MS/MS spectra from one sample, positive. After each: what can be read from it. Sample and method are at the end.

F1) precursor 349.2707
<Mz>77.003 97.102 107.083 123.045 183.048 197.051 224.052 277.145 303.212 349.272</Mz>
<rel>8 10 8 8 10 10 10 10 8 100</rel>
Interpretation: Ion formula probably C20H38NaO3+. This ion alone may not settle the call. Observed at 579 s.

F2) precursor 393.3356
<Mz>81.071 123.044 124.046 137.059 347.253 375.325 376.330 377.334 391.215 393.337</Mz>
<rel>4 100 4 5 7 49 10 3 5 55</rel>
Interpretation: Precursor loses H2O to 375.325. Low-mass fragments fit 123.044 C7H7O2+. No confident formula. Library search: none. Observed at 579 s.

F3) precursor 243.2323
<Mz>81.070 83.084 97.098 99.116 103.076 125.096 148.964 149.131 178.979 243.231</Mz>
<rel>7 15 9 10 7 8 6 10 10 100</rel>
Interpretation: Likely formula C15H30O2 ([M+H]+, ion C15H31O2+). Observed at 580 s.

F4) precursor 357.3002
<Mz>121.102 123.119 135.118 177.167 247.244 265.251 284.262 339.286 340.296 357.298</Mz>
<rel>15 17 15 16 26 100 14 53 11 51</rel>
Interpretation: Ion formula probably C21H41O4+. This ion alone may not settle the call. Observed at 580 s.

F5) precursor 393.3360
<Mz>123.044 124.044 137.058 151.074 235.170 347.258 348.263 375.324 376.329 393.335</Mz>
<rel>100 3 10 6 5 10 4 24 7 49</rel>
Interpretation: Precursor loses H2O to 375.324. Low-mass fragments fit 123.044 C7H7O2+. No confident formula. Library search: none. Observed at 581 s.

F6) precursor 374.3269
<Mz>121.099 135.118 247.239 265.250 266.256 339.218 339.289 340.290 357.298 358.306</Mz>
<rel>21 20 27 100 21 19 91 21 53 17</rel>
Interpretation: Ion formula probably C21H44NO4+. This scan alone may not settle the call. Observed at 582 s.

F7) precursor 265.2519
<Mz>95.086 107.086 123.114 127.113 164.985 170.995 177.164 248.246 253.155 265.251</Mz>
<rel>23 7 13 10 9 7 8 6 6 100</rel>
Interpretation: Ion formula probably C18H33O+. Observed at 582 s.

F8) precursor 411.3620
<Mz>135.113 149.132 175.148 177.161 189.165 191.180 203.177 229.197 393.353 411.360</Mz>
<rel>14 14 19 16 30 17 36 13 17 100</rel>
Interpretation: Ion formula C29H47O+; adduct and structure open. Observed at 584 s.

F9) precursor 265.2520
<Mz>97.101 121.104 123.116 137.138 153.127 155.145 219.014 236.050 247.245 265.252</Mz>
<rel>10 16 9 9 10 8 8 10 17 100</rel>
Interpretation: Ion formula C18H33O+; adduct and structure open. Observed at 584 s.

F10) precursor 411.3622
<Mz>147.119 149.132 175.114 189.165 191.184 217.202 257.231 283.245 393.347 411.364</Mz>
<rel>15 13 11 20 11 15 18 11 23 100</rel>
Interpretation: Ion formula C29H47O+; adduct and structure open. This scan alone may not settle the call. Observed at 585 s.

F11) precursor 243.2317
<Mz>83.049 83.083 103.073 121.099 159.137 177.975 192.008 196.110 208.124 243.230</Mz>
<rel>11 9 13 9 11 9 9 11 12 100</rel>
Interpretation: Ion formula probably C15H31O2+. Observed at 587 s.

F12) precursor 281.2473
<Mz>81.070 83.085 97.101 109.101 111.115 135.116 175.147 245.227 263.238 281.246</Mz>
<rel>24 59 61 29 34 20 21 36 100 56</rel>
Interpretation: Likely formula C18H32O2 ([M+H]+, ion C18H33O2+). Observed at 588 s.

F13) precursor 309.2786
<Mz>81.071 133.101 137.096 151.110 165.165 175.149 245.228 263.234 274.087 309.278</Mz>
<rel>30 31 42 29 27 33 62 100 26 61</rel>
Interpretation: Ion formula C20H37O2+; adduct and structure open. Observed at 588 s.

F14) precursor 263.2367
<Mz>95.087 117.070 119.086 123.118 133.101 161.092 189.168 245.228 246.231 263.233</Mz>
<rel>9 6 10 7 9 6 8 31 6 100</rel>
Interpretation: Low-mass fragments fit 133.101 C10H13+. No confident formula. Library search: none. Observed at 589 s.

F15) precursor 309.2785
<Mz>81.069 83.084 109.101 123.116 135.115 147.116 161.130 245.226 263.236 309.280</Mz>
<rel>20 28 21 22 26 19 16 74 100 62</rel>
<assignment>"C6H9+" "" "C8H13+" "C9H15+" "" "C11H15+" "" "C18H29+" "C18H31O+" "C20H37O2+ (precursor)"</assignment>
Interpretation: Probably FA 18:2 ethyl ester, C20H36O2, as [M+H]+. This scan alone may not settle the call. (p = 0.70). Observed at 589 s.

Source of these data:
Organism or sample type: Mus musculus
Instrument: Bruker impact HD (Q-TOF)
Time: embryonic day 15.5
Title: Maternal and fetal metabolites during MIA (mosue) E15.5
Keywords: pregnancy, microbiome, fetomaternal, E15.5
